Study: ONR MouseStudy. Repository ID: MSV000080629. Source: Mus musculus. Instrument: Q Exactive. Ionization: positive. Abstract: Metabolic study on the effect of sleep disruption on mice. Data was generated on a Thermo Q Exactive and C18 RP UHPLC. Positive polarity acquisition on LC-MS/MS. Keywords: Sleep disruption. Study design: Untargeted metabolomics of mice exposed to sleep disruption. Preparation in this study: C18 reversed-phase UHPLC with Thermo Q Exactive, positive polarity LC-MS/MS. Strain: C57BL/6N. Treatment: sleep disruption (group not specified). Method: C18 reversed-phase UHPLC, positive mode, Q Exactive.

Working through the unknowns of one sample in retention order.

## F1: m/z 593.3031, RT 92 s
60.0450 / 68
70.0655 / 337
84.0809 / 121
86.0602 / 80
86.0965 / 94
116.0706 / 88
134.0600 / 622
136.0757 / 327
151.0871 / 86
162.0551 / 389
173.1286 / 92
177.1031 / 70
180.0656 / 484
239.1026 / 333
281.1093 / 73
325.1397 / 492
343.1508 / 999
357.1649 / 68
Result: Low-mass fragments fit 116.0706 C5H10NO2+, 86.0965 C5H12N+, 86.0602 C4H8NO+, 84.0809 C5H10N+, 70.0655 C4H8N+, 60.0450 C2H6NO+. Often a marker: 70.0655 (proline immonium); isomers are possible.

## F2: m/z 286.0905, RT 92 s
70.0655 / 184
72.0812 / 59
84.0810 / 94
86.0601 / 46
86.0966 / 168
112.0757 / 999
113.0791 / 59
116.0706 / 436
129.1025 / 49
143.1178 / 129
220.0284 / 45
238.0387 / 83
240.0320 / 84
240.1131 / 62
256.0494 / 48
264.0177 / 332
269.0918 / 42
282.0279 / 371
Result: Low-mass fragments fit 116.0706 C5H10NO2+, 86.0966 C5H12N+, 84.0810 C5H10N+, 72.0812 C4H10N+, 70.0655 C4H8N+. Often a marker: 86.0966 (leucine or isoleucine immonium), 70.0655 (proline immonium); isomers are possible.

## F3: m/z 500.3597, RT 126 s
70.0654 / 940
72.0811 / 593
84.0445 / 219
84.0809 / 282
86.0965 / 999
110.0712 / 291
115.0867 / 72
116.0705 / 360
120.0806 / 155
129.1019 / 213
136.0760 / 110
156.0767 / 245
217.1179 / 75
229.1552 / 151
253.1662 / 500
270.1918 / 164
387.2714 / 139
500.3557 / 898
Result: C23H46N7O5+; most likely C23H45N7O5 as [M+H]+. No structure assigned.
Annotated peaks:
70.0654 = C4H8N+
72.0811 = C4H10N+
84.0445 = C4H6NO+
84.0809 = C5H10N+
86.0965 = C5H12N+
110.0712 = C5H8N3+
115.0867 = C5H11N2O+
116.0705 = C5H10NO2+
120.0806 = C8H10N+
129.1019 = C6H13N2O+
136.0760 = C8H10NO+
156.0767 = C6H10N3O2+
217.1179 = C9H17N2O4+
229.1552 = C11H21N2O3+
253.1662 = C12H21N4O2+
270.1918 = C12H24N5O2+
387.2714 = C17H35N6O4+
500.3557 = C23H46N7O5+ precursor

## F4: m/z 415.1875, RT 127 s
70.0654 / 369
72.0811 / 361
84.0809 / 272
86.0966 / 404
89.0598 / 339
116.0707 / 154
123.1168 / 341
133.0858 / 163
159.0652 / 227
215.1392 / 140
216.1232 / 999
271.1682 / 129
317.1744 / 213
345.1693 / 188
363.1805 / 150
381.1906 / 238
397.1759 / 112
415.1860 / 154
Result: C22H27N2O6+; most likely C22H26N2O6 as [M+H]+. No structure assigned. A better scan would help confirm this.
Annotated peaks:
70.0654 = C4H8N+
72.0811 = C4H10N+
84.0809 = C5H10N+
86.0966 = C5H12N+
116.0707 = C5H10NO2+
123.1168 = C9H15+
159.0652 = C7H11O4+
215.1392 = C10H19N2O3+
216.1232 = C10H18NO4+
271.1682 = C18H23O2+
317.1744 = C19H25O4+ loss of C3H2N2O2
345.1693 = C20H25O5+ loss of C2H2N2O
397.1759 = C22H25N2O5+ loss of H2O
415.1860 = C22H27N2O6+ precursor
Candidates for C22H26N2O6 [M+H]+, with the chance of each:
CC(=O)c1c(O)c(C)c(O)c2c1OC1=CC(=O)C(=C(C)NCCCCN)C(=O)C12C 0.39
something else 0.61

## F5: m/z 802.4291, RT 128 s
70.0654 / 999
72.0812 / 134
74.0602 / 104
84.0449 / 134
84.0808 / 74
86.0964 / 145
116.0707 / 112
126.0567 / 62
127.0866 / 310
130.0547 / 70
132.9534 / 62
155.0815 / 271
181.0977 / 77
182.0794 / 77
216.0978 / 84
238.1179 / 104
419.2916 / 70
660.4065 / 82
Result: Low-mass fragments fit 116.0707 C5H10NO2+, 86.0964 C5H12N+, 84.0808 C5H10N+, 84.0449 C4H6NO+, 74.0602 C3H8NO+, 72.0812 C4H10N+, 70.0654 C4H8N+. Often a marker: 70.0654 (proline immonium); isomers are possible.

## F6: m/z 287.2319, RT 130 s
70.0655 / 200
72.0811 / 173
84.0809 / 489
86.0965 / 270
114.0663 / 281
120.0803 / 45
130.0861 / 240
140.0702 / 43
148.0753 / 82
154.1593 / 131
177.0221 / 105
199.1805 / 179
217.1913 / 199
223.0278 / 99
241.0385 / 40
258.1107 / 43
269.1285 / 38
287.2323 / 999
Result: C15H31N2O3+; most likely C15H30N2O3 as [M+H]+. No structure assigned. Likely class: Carboxylic acids and derivatives.
Annotated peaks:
70.0655 = C4H8N+
72.0811 = C4H10N+
84.0809 = C5H10N+
86.0965 = C5H12N+
120.0803 = C8H10N+
130.0861 = C6H12NO2+
140.0702 = C7H10NO2+
148.0753 = C9H10NO+
154.1593 = C10H20N+
199.1805 = C11H23N2O+ loss of C4H8O2
217.1913 = C11H25N2O2+ loss of C4H6O
287.2323 = C15H31N2O3+ precursor

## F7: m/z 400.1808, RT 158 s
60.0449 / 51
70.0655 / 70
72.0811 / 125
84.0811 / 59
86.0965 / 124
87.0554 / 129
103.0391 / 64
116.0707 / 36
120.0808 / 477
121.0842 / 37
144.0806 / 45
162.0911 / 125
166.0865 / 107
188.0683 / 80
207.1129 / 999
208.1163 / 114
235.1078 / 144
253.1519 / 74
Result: Low-mass fragments fit 120.0808 C8H10N+, 103.0391 C4H7O3+, 87.0554 C3H7N2O+, 86.0965 C5H12N+, 84.0811 C5H10N+, 72.0811 C4H10N+, 70.0655 C4H8N+, 60.0449 C2H6NO+. Often a marker: 120.0808 (phenylalanine immonium); isomers are possible.

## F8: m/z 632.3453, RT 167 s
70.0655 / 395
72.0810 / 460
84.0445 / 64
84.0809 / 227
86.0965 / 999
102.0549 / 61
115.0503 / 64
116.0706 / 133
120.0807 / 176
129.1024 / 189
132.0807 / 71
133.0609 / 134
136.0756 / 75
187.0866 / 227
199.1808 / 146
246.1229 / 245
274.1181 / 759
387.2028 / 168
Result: Low-mass fragments fit 132.0807 C9H10N+, 120.0807 C8H10N+, 116.0706 C5H10NO2+, 102.0549 C4H8NO2+, 86.0965 C5H12N+, 84.0809 C5H10N+, 84.0445 C4H6NO+, 72.0810 C4H10N+, 70.0655 C4H8N+. Often a marker: 120.0807 (phenylalanine immonium), 86.0965 (leucine or isoleucine immonium), 84.0809 (lysine or pipecolate immonium); isomers are possible.

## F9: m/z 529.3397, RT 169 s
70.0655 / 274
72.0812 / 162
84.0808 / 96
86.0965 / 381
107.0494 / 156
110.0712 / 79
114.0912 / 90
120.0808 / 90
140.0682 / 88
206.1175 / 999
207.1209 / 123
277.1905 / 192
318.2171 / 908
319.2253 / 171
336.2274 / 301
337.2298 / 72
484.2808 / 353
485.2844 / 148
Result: Losses from the precursor: C2H7N to 484.2808. Low-mass fragments fit 120.0808 C8H10N+, 107.0494 C7H7O+, 86.0965 C5H12N+, 84.0808 C5H10N+, 72.0812 C4H10N+, 70.0655 C4H8N+. Often a marker: 86.0965 (leucine or isoleucine immonium), 70.0655 (proline immonium); isomers are possible.

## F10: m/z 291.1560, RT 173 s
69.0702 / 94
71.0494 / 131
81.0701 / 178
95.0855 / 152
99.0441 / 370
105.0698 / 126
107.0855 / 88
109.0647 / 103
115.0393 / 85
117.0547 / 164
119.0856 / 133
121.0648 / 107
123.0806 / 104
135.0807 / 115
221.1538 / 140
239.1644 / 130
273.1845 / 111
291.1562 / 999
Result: C15H24NaO4+; most likely C15H24O4 as [M+Na]+. No structure assigned.
Annotated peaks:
69.0702 = C5H9+
71.0494 = C4H7O+
81.0701 = C6H9+
95.0855 = C7H11+
99.0441 = C5H7O2+
105.0698 = C8H9+
107.0855 = C8H11+
109.0647 = C7H9O+
115.0393 = C5H7O3+
117.0547 = C5H9O3+
119.0856 = C9H11+
121.0648 = C8H9O+
123.0806 = C8H11O+
135.0807 = C9H11O+
221.1538 = C14H21O2+ loss of CH3NaO2
239.1644 = C14H23O3+ loss of CHNaO
291.1562 = C15H24NaO4+ precursor

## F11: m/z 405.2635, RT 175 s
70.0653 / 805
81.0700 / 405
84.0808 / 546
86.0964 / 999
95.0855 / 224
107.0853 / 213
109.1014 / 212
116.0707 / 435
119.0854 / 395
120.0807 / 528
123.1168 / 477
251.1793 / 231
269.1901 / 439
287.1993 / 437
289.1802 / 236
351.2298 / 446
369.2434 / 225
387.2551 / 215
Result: Losses from the precursor: H2O to 387.2551, 2 H2O to 369.2434. Low-mass fragments fit 123.1168 C9H15+, 120.0807 C8H10N+, 119.0854 C9H11+, 116.0707 C5H10NO2+, 109.1014 C8H13+, 107.0853 C8H11+, 95.0855 C7H11+, 86.0964 C5H12N+, 84.0808 C5H10N+, 81.0700 C6H9+, 70.0653 C4H8N+. Often a marker: 120.0807 (phenylalanine immonium), 86.0964 (leucine or isoleucine immonium), 84.0808 (lysine or pipecolate immonium); isomers are possible.

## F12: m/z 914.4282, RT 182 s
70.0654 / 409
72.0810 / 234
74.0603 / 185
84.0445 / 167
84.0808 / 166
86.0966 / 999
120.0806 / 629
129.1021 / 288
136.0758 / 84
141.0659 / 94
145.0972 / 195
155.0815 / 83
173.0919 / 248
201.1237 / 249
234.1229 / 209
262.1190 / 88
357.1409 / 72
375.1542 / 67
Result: Tentative composition C42H60N9O14+.
Annotated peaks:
70.0654 = C4H8N+
72.0810 = C4H10N+
74.0603 = C3H8NO+
84.0445 = C4H6NO+
84.0808 = C5H10N+
86.0966 = C5H12N+
120.0806 = C8H10N+
129.1021 = C6H13N2O+
136.0758 = C8H10NO+
141.0659 = C6H9N2O2+
145.0972 = C6H13N2O2+
155.0815 = C7H11N2O2+
173.0919 = C7H13N2O3+
201.1237 = C9H17N2O3+
234.1229 = C12H16N3O2+
262.1190 = C13H16N3O3+

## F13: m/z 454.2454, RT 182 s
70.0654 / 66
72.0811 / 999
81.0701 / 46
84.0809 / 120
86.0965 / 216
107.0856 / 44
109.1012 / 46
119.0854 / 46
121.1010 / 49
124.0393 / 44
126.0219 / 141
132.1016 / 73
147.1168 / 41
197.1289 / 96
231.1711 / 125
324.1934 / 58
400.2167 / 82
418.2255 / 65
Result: Low-mass fragments fit 86.0965 C5H12N+, 84.0809 C5H10N+, 72.0811 C4H10N+, 70.0654 C4H8N+. Often a marker: 86.0965 (leucine or isoleucine immonium); isomers are possible.

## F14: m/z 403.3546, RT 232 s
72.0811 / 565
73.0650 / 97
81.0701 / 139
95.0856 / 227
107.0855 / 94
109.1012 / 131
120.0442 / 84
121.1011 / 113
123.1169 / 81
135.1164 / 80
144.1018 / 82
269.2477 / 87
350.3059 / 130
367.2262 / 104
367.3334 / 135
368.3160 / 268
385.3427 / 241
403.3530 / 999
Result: C22H47N2O4+; most likely C22H46N2O4 as [M+H]+. No structure assigned. Likely class: Fatty Acyls.
Annotated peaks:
72.0811 = C4H10N+
73.0650 = C4H9O+
81.0701 = C6H9+
95.0856 = C7H11+
107.0855 = C8H11+
109.1012 = C8H13+
120.0442 = C7H6NO+
121.1011 = C9H13+
123.1169 = C9H15+
135.1164 = C10H15+
144.1018 = C7H14NO2+
269.2477 = C17H33O2+
350.3059 = C22H40NO2+ loss of 2 H2O + NH3
367.3334 = C22H43N2O2+ loss of 2 H2O
368.3160 = C22H42NO3+ loss of H2O + NH3
385.3427 = C22H45N2O3+ loss of H2O
403.3530 = C22H47N2O4+ precursor

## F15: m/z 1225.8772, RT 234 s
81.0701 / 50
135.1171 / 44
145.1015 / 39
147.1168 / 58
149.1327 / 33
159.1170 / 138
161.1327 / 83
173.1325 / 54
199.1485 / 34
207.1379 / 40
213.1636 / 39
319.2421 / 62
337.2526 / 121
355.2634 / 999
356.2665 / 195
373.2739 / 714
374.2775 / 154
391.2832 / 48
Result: Low-mass fragments fit 173.1325 C13H17+, 161.1327 C12H17+, 159.1170 C12H15+, 147.1168 C11H15+, 81.0701 C6H9+.

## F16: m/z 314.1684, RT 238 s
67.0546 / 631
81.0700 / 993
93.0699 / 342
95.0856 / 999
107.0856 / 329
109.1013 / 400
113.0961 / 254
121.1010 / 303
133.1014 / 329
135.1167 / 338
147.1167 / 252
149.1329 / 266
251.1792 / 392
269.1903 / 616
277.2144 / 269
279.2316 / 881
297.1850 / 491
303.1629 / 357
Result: Low-mass fragments fit 149.1329 C11H17+, 147.1167 C11H15+, 135.1167 C10H15+, 133.1014 C10H13+, 121.1010 C9H13+, 109.1013 C8H13+, 107.0856 C8H11+, 95.0856 C7H11+, 93.0699 C7H9+, 81.0700 C6H9+, 67.0546 C5H7+.

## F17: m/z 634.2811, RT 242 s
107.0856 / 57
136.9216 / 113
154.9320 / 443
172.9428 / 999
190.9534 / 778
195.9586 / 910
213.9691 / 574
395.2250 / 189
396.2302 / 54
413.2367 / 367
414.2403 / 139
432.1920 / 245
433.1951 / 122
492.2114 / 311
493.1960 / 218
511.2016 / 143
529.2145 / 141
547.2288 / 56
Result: Low-mass fragments fit 107.0856 C8H11+.

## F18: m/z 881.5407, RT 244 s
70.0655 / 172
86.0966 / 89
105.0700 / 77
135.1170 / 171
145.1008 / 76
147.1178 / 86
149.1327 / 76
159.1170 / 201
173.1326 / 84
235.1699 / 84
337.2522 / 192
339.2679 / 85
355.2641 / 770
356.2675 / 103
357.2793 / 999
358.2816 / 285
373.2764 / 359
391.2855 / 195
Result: Low-mass fragments fit 173.1326 C13H17+, 159.1170 C12H15+, 149.1327 C11H17+, 147.1178 C11H15+, 145.1008 C11H13+, 135.1170 C10H15+, 105.0700 C8H9+, 86.0966 C5H12N+, 70.0655 C4H8N+. Often a marker: 70.0655 (proline immonium); isomers are possible.

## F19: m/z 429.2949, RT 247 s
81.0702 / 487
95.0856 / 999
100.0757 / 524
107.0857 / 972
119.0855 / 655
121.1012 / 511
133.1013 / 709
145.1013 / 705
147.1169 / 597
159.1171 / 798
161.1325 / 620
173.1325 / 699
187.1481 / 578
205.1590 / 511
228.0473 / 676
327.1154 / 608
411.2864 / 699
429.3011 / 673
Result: Losses from the precursor: H2O to 411.2864. Formula candidates: C22H41N2O6+ (90% of fragment height). Top candidate: [M+H]+ of C22H40N2O6. Under C22H41N2O6+: fragments: 411.2864 C22H39N2O5+, 205.1590 C14H21O+, 187.1481 C14H19+, 173.1325 C13H17+, 161.1325 C12H17+, 159.1171 C12H15+, 147.1169 C11H15+, 145.1013 C11H13+, 133.1013 C10H13+, 121.1012 C9H13+, 119.0855 C9H11+, 107.0857 C8H11+, 100.0757 C5H10NO+, 95.0856 C7H11+, 81.0702 C6H9+.

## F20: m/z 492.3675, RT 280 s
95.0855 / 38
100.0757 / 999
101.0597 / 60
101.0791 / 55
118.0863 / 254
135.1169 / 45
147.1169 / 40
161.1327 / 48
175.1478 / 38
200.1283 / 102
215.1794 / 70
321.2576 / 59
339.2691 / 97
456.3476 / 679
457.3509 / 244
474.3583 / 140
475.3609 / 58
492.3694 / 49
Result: [M+H]+ of C29H49NO5; probably Val-DCA, CC(C)C(NC(=O)CCC(C)C1CCC2C3CCC4CC(O)CCC4(C)C3CC(O)C12C)C(=O)O or a near isomer. Likely class: Steroids and steroid derivatives.
Annotated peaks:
100.0757 = C5H10NO+
101.0597 = C5H9O2+
118.0863 = C5H12NO2+
135.1169 = C10H15+
161.1327 = C12H17+
200.1283 = C10H18NO3+
215.1794 = C16H23+
456.3476 = C29H46NO3+ loss of 2 H2O
474.3583 = C29H48NO4+ loss of H2O
492.3694 = C29H50NO5+ precursor

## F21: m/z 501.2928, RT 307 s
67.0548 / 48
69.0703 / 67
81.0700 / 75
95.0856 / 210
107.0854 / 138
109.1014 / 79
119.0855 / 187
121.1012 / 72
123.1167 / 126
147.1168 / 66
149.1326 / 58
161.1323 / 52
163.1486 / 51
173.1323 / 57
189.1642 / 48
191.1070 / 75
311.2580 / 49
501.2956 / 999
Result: Low-mass fragments fit 173.1323 C13H17+, 163.1486 C12H19+, 161.1323 C12H17+, 149.1326 C11H17+, 147.1168 C11H15+, 123.1167 C9H15+, 121.1012 C9H13+, 119.0855 C9H11+, 109.1014 C8H13+, 107.0854 C8H11+, 95.0856 C7H11+, 81.0700 C6H9+, 69.0703 C5H9+, 67.0548 C5H7+.
